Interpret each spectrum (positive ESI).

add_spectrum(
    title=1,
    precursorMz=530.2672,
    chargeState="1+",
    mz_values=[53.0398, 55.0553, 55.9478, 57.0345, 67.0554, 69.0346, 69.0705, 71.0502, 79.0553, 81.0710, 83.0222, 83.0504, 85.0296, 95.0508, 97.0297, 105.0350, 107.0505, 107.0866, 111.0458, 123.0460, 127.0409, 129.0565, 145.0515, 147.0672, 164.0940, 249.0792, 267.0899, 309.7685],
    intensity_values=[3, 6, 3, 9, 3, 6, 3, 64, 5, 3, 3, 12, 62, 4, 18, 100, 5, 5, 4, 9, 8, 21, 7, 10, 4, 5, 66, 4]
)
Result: Fragments with one fitting formula: 107.0866 C8H11+, 97.0297 C5H5O2+, 85.0296 C4H5O2+, 83.0504 C5H7O+, 71.0502 C4H7O+, 69.0346 C4H5O+, 57.0345 C3H5O+, 55.0553 C4H7+. Eluted at 5.3 min.

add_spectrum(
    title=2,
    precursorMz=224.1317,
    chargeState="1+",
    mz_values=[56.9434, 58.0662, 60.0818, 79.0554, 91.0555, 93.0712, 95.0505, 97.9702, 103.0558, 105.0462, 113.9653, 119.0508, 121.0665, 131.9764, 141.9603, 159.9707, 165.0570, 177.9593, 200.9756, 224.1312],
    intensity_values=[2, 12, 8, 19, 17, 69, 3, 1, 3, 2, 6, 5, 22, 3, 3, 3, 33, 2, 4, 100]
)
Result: Mass differences fit C3H9N to 165.0570. Fragments with one fitting formula: 60.0818 C3H10N+, 58.0662 C3H8N+. Eluted at 5.4 min.

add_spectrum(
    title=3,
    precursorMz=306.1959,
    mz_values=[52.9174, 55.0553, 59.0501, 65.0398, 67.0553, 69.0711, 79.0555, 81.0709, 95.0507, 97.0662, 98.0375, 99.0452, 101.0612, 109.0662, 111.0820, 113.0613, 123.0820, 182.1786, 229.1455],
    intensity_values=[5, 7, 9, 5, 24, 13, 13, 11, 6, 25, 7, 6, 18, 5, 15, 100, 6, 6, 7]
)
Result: Fragments with one fitting formula: 99.0452 C5H7O2+, 81.0709 C6H9+, 79.0555 C6H7+, 69.0711 C5H9+, 67.0553 C5H7+, 65.0398 C5H5+, 59.0501 C3H7O+, 55.0553 C4H7+. Eluted at 5.4 min.

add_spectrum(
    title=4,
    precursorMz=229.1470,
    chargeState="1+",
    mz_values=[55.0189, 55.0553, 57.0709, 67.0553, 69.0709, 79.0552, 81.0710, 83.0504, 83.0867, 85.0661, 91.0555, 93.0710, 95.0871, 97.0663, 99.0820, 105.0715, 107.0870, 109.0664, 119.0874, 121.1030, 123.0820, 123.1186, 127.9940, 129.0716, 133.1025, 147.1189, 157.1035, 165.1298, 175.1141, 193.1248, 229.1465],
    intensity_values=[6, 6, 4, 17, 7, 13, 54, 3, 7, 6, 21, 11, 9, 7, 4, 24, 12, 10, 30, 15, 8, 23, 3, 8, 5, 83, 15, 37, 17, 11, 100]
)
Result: Mass differences fit 2 H2O to 193.1248, 3 H2O to 175.1141, CH2O2 + H2O to 165.1298. Fragments with one fitting formula: 93.0710 C7H9+, 83.0867 C6H11+, 81.0710 C6H9+, 79.0552 C6H7+, 69.0709 C5H9+, 67.0553 C5H7+, 57.0709 C4H9+, 55.0553 C4H7+. Eluted at 5.3 min.

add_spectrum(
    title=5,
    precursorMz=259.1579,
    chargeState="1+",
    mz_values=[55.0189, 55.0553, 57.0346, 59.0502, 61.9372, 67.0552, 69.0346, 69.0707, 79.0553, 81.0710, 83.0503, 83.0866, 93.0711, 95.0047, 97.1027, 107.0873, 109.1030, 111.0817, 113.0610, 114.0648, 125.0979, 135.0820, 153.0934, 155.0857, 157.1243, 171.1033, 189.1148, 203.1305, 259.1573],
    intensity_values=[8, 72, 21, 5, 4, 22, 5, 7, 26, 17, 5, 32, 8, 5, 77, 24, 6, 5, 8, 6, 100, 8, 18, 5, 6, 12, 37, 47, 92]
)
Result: Fragments with one fitting formula: 93.0711 C7H9+, 83.0866 C6H11+, 83.0503 C5H7O+, 81.0710 C6H9+, 79.0553 C6H7+, 69.0707 C5H9+, 69.0346 C4H5O+, 67.0552 C5H7+, 59.0502 C3H7O+, 57.0346 C3H5O+, 55.0553 C4H7+, 55.0189 C3H3O+. Eluted at 5.2 min.

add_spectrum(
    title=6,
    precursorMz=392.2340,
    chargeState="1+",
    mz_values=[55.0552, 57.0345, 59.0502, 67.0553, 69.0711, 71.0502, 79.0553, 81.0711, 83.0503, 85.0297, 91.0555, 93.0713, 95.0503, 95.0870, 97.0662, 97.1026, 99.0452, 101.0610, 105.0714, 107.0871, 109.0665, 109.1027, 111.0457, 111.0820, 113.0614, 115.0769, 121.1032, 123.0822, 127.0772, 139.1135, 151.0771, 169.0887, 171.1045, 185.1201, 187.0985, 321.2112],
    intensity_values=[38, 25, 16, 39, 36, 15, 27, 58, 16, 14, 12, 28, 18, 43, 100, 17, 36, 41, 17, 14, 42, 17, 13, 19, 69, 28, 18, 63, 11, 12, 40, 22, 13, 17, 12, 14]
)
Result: Fragments with one fitting formula: 101.0610 C5H9O2+, 99.0452 C5H7O2+, 95.0503 C6H7O+, 91.0555 C7H7+, 85.0297 C4H5O2+, 83.0503 C5H7O+, 81.0711 C6H9+, 79.0553 C6H7+, 71.0502 C4H7O+, 69.0711 C5H9+, 67.0553 C5H7+, 59.0502 C3H7O+, 57.0345 C3H5O+, 55.0552 C4H7+. Eluted at 5.4 min.

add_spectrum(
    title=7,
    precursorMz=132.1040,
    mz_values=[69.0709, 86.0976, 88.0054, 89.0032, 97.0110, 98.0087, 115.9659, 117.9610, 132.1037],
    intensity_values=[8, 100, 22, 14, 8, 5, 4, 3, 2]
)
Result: Mass differences fit CH2O2 to 86.0976. Fragments with one fitting formula: 86.0976 C5H12N+, 69.0709 C5H9+. Eluted at 5.3 min.

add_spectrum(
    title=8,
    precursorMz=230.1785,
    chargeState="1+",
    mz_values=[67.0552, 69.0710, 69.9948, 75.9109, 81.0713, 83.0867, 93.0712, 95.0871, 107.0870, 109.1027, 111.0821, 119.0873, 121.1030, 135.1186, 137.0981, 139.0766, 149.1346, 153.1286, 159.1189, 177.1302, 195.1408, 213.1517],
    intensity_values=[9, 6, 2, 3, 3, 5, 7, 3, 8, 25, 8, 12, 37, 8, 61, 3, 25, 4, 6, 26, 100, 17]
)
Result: Mass differences fit NH3 to 213.1517, H2O + NH3 to 195.1408. Eluted at 5.5 min.

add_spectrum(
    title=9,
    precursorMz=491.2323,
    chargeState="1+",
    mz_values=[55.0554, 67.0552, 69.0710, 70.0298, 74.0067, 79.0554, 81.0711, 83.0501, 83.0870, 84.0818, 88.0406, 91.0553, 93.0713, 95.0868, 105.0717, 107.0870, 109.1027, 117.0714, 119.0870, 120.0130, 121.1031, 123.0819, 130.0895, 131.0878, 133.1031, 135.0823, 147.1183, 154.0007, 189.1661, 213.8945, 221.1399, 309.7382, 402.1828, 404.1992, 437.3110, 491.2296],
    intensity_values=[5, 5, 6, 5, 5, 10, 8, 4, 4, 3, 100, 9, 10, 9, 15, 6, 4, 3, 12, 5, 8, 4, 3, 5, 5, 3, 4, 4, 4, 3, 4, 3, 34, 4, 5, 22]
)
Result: Fragments with one fitting formula: 95.0868 C7H11+, 91.0553 C7H7+, 88.0406 C3H6NO2+, 81.0711 C6H9+, 79.0554 C6H7+, 69.0710 C5H9+, 67.0552 C5H7+, 55.0554 C4H7+. Eluted at 5.4 min.

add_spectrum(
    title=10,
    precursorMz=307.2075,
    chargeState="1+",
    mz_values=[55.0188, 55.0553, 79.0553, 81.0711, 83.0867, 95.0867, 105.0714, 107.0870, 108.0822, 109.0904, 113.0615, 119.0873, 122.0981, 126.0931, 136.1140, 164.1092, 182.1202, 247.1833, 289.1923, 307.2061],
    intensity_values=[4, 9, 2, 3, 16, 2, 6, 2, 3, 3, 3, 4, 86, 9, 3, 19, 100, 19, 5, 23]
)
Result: Fragments with one fitting formula: 83.0867 C6H11+, 55.0553 C4H7+. Eluted at 5.4 min.

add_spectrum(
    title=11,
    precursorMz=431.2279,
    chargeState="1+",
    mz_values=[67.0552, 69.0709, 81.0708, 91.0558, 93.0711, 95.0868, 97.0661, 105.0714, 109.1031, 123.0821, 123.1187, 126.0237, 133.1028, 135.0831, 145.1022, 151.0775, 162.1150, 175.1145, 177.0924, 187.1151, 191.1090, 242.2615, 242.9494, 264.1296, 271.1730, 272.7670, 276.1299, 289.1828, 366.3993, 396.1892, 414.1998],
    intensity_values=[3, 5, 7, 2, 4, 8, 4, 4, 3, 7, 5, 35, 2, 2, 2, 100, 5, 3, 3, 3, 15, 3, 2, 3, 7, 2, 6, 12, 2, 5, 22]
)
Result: Mass differences fit NH3 to 414.1998. Fragments with one fitting formula: 95.0868 C7H11+, 81.0708 C6H9+, 69.0709 C5H9+. Eluted at 5.4 min.

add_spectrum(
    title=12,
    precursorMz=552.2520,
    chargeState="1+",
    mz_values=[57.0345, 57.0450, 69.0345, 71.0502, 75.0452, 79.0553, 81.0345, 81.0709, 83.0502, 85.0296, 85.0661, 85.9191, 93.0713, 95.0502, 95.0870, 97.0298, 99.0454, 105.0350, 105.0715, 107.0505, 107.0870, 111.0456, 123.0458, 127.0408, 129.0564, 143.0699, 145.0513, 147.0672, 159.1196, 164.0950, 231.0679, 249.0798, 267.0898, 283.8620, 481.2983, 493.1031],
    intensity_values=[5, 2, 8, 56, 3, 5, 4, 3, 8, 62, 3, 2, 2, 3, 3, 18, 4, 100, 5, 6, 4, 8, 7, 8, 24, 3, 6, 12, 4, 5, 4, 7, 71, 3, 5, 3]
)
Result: Fragments with one fitting formula: 85.0296 C4H5O2+, 83.0502 C5H7O+, 79.0553 C6H7+, 71.0502 C4H7O+, 69.0345 C4H5O+, 57.0345 C3H5O+. Eluted at 5.2 min.

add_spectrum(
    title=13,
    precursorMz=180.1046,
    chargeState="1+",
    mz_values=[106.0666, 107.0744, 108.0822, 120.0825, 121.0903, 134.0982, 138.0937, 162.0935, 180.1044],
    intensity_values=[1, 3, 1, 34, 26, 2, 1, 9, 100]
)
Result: Mass differences fit H2O to 162.0935, C2H4O2 to 120.0825. Eluted at 5.3 min.

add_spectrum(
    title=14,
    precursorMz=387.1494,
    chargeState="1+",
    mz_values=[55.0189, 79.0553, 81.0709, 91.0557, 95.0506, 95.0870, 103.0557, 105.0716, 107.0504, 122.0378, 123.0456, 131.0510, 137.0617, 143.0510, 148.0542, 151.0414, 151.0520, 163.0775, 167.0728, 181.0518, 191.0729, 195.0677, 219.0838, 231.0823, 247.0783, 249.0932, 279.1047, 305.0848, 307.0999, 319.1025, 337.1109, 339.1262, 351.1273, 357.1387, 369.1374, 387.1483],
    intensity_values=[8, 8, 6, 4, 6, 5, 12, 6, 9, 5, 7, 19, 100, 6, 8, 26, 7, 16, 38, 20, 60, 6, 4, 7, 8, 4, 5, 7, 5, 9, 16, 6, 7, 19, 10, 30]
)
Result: Mass differences fit H2O to 369.1374, CH2O to 357.1387. Fragments with one fitting formula: 107.0504 C7H7O+, 81.0709 C6H9+, 79.0553 C6H7+, 55.0189 C3H3O+. Eluted at 5.3 min.

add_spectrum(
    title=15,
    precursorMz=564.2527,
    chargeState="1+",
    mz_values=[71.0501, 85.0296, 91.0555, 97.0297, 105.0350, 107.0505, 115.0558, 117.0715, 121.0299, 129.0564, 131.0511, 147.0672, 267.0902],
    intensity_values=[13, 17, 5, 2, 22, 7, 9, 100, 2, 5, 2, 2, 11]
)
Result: Fragments with one fitting formula: 91.0555 C7H7+, 85.0296 C4H5O2+, 71.0501 C4H7O+. Eluted at 5.4 min.

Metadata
Species: Mus musculus
Acquired on: Q Exactive
Project: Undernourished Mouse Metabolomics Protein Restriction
